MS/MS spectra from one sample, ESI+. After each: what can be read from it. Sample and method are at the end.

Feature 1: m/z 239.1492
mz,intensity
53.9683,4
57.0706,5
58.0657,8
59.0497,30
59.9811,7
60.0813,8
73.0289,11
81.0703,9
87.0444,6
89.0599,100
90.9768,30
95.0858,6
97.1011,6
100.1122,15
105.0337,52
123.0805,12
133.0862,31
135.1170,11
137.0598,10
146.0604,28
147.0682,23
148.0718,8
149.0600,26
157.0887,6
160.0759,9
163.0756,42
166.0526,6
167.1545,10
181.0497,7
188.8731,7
C10H23O6+; most likely C10H22O6 as [M+H]+. No structure assigned. Confidence 0.83. Observed at 6.1 min.
Candidates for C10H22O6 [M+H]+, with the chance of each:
  pentaethylene glycol, OCCOCCOCCOCCOCCO 0.29
  other 0.71
Fragment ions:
  57.0706 C4H9+
  59.0497 C3H7O+
  73.0289 C3H5O2+
  81.0703 C6H9+
  87.0444 C4H7O2+
  89.0599 C4H9O2+
  95.0858 C7H11+
  97.1011 C7H13+
  105.0337 C7H5O+
  123.0805 C8H11O+
  133.0862 C6H13O3+
  137.0598 C8H9O2+

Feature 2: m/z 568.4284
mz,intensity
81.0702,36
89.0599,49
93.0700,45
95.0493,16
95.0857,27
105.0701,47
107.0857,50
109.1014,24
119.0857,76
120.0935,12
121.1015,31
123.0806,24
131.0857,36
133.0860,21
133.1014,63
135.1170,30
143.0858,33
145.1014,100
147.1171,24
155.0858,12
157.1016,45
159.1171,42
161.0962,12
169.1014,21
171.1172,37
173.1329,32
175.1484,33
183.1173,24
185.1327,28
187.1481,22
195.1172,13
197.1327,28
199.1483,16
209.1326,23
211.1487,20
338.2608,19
Low-mass fragments fit 173.1329 C13H17+, 171.1172 C13H15+, 169.1014 C13H13+, 159.1171 C12H15+, 157.1016 C12H13+, 155.0858 C12H11+, 147.1171 C11H15+, 145.1014 C11H13+, 143.0858 C11H11+, 135.1170 C10H15+, 133.1014 C10H13+, 133.0860 C6H13O3+, 131.0857 C10H11+, 123.0806 C8H11O+, 121.1015 C9H13+, 119.0857 C9H11+, 109.1014 C8H13+, 107.0857 C8H11+, 105.0701 C8H9+, 95.0857 C7H11+, 95.0493 C6H7O+, 93.0700 C7H9+, 89.0599 C4H9O2+, 81.0702 C6H9+. Formula: undetermined. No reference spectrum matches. Observed at 6.1 min.

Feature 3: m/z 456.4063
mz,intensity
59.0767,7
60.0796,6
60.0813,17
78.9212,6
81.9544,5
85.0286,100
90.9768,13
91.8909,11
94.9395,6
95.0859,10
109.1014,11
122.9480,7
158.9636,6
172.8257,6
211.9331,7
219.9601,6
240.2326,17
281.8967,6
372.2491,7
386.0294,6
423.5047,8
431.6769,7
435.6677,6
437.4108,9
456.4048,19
Ion formula probably C27H54NO4+. Class: Fatty Acyls. Confidence 0.54. Observed at 6.1 min.
Fragment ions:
  60.0813 C3H10N+
  85.0286 C4H5O2+
  95.0859 C7H11+
  109.1014 C8H13+
  240.2326 C15H30NO+
  456.4048 C27H54NO4+ precursor

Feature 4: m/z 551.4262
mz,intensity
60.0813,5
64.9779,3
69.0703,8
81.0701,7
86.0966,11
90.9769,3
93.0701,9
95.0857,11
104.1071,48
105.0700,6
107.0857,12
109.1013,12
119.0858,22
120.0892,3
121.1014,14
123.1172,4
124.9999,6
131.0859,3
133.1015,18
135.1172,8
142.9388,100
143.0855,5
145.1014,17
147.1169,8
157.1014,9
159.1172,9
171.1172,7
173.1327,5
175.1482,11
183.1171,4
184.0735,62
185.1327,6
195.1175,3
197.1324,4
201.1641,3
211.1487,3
Low-mass fragments fit 171.1172 C13H15+, 159.1172 C12H15+, 157.1014 C12H13+, 147.1169 C11H15+, 145.1014 C11H13+, 135.1172 C10H15+, 133.1015 C10H13+, 121.1014 C9H13+, 119.0858 C9H11+, 109.1013 C8H13+, 107.0857 C8H11+, 105.0700 C8H9+, 104.1071 C5H14NO+, 95.0857 C7H11+, 93.0701 C7H9+, 86.0966 C5H12N+, 81.0701 C6H9+, 69.0703 C5H9+, 60.0813 C3H10N+. Formula: undetermined. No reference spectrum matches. Observed at 6.2 min.

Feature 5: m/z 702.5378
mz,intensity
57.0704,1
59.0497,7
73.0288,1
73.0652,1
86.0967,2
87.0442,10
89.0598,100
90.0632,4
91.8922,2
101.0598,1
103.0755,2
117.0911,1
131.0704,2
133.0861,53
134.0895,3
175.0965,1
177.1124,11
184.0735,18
C35H76NO12+; most likely C35H72O12 as [M+NH4]+. No structure assigned. Class: Organooxygen compounds. Confidence 0.83. Observed at 6.0 min.
Candidates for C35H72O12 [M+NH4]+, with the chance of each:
  CCCCCCCCCCCCCOCCOCCOCCOCCOCCOCCOCCOCCOCCOCCOCCO 0.46
  CC(C)CCCCCCCCCCOCCOCCOCCOCCOCCOCCOCCOCCOCCOCCOCCO 0.04
  other 0.50
Fragment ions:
  59.0497 C3H7O+
  87.0442 C4H7O2+
  89.0598 C4H9O2+
  133.0861 C6H13O3+
  177.1124 C8H17O4+
  184.0735 C9H12O4+•

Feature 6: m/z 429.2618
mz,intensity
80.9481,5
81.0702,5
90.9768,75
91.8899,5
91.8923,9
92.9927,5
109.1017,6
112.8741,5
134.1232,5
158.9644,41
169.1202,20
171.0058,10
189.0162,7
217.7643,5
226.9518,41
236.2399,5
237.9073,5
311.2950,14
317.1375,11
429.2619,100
C24H38NaO5+; most likely C24H38O5 as [M+Na]+. No structure assigned. Some main peaks are unassigned, so the spectrum may be mixed. Observed at 6.2 min.

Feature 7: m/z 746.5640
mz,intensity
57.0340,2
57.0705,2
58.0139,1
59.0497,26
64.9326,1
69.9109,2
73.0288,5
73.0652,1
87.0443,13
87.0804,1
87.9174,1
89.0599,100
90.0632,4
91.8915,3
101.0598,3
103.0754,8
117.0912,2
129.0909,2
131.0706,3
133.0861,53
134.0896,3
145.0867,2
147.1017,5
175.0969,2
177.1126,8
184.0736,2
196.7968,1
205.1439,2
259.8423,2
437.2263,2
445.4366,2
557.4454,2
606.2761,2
C37H80NO13+; most likely C37H76O13 as [M+NH4]+. No structure assigned. Class: Organooxygen compounds. Confidence 0.85. Observed at 5.9 min.
Candidates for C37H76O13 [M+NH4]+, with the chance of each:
  CCCCCCCCCCCCCOCCOCCOCCOCCOCCOCCOCCOCCOCCOCCOCCOCCO 0.46
  CC(C)CCCCCCCCCCOCCOCCOCCOCCOCCOCCOCCOCCOCCOCCOCCOCCO 0.04
  other 0.50
Fragment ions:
  59.0497 C3H7O+
  73.0288 C3H5O2+
  87.0443 C4H7O2+
  89.0599 C4H9O2+
  103.0754 C5H11O2+
  133.0861 C6H13O3+
  147.1017 C7H15O3+
  177.1126 C8H17O4+

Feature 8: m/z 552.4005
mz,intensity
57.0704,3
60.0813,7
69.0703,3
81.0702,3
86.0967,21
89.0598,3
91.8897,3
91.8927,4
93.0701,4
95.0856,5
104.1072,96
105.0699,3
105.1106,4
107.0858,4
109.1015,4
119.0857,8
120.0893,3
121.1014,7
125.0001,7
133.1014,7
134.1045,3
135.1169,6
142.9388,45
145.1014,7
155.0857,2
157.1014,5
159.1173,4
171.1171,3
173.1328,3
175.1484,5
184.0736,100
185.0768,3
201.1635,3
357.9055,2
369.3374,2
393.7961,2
C28H59NO7P+; most likely C28H58NO7P as [M+H]+. No structure assigned. Class: Glycerophospholipids. Confidence 0.92. Observed at 6.2 min.
Fragment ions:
  60.0813 C3H10N+
  86.0967 C5H12N+
  93.0701 C7H9+
  95.0856 C7H11+
  104.1072 C5H14NO+
  107.0858 C8H11+
  109.1015 C8H13+
  119.0857 C9H11+
  121.1014 C9H13+
  125.0001 C2H6O4P+
  133.1014 C10H13+
  135.1169 C10H15+
  145.1014 C11H13+
  157.1014 C12H13+
  159.1173 C12H15+
  175.1484 C13H19+
  184.0736 C5H15NO4P+

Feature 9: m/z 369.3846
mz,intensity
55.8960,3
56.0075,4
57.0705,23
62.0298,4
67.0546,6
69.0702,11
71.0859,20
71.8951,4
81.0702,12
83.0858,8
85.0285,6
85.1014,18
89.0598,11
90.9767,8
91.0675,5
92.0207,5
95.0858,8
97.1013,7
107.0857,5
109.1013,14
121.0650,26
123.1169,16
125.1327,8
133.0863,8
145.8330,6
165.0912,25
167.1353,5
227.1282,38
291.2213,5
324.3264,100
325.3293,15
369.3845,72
Tentatively Stearamidopropyl dimethylamine, CCCCCCCCCCCCCCCCCC(=O)NCCCN(C)C or a related isomer (C23H48N2O, [M+H]+). Class: Fatty Acyls. Confidence 0.57. Observed at 5.7 min.
Candidates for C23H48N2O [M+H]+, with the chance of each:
  Stearamidopropyl dimethylamine, CCCCCCCCCCCCCCCCCC(=O)NCCCN(C)C 0.57
  N-[3-(dimethylamino)propyl]-16-methylheptadecanamide, CC(C)CCCCCCCCCCCCCCC(=O)NCCCN(C)C 0.11
  other 0.32
Fragment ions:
  57.0705 C4H9+
  67.0546 C5H7+
  69.0702 C5H9+
  71.0859 C5H11+
  81.0702 C6H9+
  83.0858 C6H11+
  85.1014 C6H13+
  95.0858 C7H11+
  97.1013 C7H13+
  107.0857 C8H11+
  109.1013 C8H13+
  123.1169 C9H15+
  125.1327 C9H17+
  324.3264 C21H42NO+ (loss of C2H7N)
  369.3845 C23H49N2O+ precursor

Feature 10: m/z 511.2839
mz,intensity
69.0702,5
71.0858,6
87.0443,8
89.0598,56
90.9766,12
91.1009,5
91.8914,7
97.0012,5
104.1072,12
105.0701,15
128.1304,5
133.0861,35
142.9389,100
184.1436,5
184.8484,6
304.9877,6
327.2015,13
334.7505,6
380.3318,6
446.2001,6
Low-mass fragments fit 133.0861 C6H13O3+, 105.0701 C8H9+, 104.1072 C5H14NO+, 89.0598 C4H9O2+, 87.0443 C4H7O2+, 71.0858 C5H11+. Formula: undetermined. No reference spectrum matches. Observed at 6.2 min.

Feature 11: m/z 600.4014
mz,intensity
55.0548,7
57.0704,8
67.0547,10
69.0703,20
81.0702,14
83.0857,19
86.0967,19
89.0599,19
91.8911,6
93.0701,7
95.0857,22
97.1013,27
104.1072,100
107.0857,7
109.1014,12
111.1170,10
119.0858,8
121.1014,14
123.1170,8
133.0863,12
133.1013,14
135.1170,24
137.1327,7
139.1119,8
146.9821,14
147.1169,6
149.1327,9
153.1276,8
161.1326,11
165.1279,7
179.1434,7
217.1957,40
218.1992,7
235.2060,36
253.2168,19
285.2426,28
A weak lead: LPC 22:1, C30H60NO7P, [M+Na]+. This ion alone may not settle the call. Confidence 0.65. Observed at 6.2 min.
Fragment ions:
  55.0548 C4H7+
  57.0704 C4H9+
  67.0547 C5H7+
  69.0703 C5H9+
  81.0702 C6H9+
  83.0857 C6H11+
  86.0967 C5H12N+
  93.0701 C7H9+
  95.0857 C7H11+
  97.1013 C7H13+
  104.1072 C5H14NO+
  107.0857 C8H11+
  109.1014 C8H13+
  111.1170 C8H15+
  119.0858 C9H11+
  121.1014 C9H13+
  123.1170 C9H15+
  133.1013 C10H13+
  135.1170 C10H15+
  137.1327 C10H17+
  139.1119 C9H15O+
  146.9821 C2H5NaO4P+
  147.1169 C11H15+
  149.1327 C11H17+
  153.1276 C10H17O+
  161.1326 C12H17+
  165.1279 C11H17O+
  179.1434 C12H19O+
  217.1957 C16H25+
  235.2060 C16H27O+
  253.2168 C16H29O2+
  285.2426 C17H33O3+

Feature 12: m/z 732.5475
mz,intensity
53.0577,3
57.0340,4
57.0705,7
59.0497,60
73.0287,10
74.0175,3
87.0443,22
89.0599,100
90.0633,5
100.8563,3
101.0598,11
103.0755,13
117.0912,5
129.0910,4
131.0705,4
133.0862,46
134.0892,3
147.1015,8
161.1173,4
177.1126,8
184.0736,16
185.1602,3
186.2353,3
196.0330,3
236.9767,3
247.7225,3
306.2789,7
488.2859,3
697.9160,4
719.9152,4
Tentatively CCCCCCCCCCCCOCCOCCOCCOCCOCCOCCOCCOCCOCCOCCOCCOCCO or a related isomer (C36H74O13, [M+NH4]+). Class: Organooxygen compounds. Confidence 0.52. Observed at 5.7 min.
Candidates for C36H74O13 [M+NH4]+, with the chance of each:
  CCCCCCCCCCCCOCCOCCOCCOCCOCCOCCOCCOCCOCCOCCOCCOCCO 0.52
  CCCCCCCCCCCCC(O)COCCOCCOCCOCCOCCOCCOCCOCCOCCOCCOCCO 0.03
  other 0.45
Fragment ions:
  57.0705 C4H9+
  59.0497 C3H7O+
  73.0287 C3H5O2+
  87.0443 C4H7O2+
  89.0599 C4H9O2+
  101.0598 C5H9O2+
  103.0755 C5H11O2+
  117.0912 C6H13O2+
  133.0862 C6H13O3+
  147.1015 C7H15O3+
  161.1173 C8H17O3+
  177.1126 C8H17O4+
  184.0736 C9H12O4+•
  306.2789 C20H36NO+

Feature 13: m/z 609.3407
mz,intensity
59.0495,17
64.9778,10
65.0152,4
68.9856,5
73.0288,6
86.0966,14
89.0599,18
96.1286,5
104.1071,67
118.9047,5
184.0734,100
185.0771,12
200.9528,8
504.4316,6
Low-mass fragments fit 104.1071 C5H14NO+, 89.0599 C4H9O2+, 86.0966 C5H12N+, 73.0288 C3H5O2+, 59.0495 C3H7O+. Formula: undetermined. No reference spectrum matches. Observed at 6.0 min.

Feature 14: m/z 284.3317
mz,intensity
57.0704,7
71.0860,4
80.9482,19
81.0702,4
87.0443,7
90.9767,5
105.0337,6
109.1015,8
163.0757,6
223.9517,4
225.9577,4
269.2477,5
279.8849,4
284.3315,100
Ion formula probably C19H42N+. A better scan would help confirm this. Observed at 5.9 min.

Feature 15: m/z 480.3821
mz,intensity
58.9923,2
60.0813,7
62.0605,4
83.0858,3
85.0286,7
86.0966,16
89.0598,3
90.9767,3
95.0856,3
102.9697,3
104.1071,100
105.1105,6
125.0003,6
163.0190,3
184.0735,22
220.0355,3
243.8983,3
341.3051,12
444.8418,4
Tentatively 2-hydroxyicosyl 2-(trimethylazaniumyl)ethyl phosphate, CCCCCCCCCCCCCCCCCCC(O)COP(=O)([O-])OCC[N+](C)(C)C or a related isomer (C25H54NO5P, [M+H]+). Confidence 0.51. Observed at 5.6 min.
Candidates, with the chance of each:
  2-hydroxyicosyl 2-(trimethylazaniumyl)ethyl phosphate, CCCCCCCCCCCCCCCCCCC(O)COP(=O)([O-])OCC[N+](C)(C)C as [M+H]+ 0.38
  CCCCCCCCCCCCCCCCOCC(CP(=O)(O)OCC[N+](C)(C)C)OC as [M+H]+ 0.06
  CCCCCCCCCCCCCCCCCC(CO)COP(=O)(O)OCC[N+](C)(C)C as [M+H]+ 0.05
  CC(C)CCCCCCCCCCCCCCC(CO)COP(=O)(O)OCC[N+](C)(C)C as [M+H]+ 0.03
  CCCCCCCCCCCCCCCCCC(COP(=O)([O-])OCC[N+](C)(C)C)OC as [M+H]+ (in silico) 0.03
  other 0.45
Fragment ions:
  60.0813 C3H10N+
  85.0286 C4H5O2+
  86.0966 C5H12N+
  104.1071 C5H14NO+
  125.0003 C2H6O4P+
  184.0735 C5H15NO4P+

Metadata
Organism or sample type: Mus musculus
Acquired on: Q Exactive
Study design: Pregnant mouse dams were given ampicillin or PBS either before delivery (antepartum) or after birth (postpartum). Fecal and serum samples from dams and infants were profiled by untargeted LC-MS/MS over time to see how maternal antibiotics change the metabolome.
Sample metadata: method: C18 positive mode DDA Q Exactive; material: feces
Dataset: Maternal Infant Mouse Antibiotics
Repository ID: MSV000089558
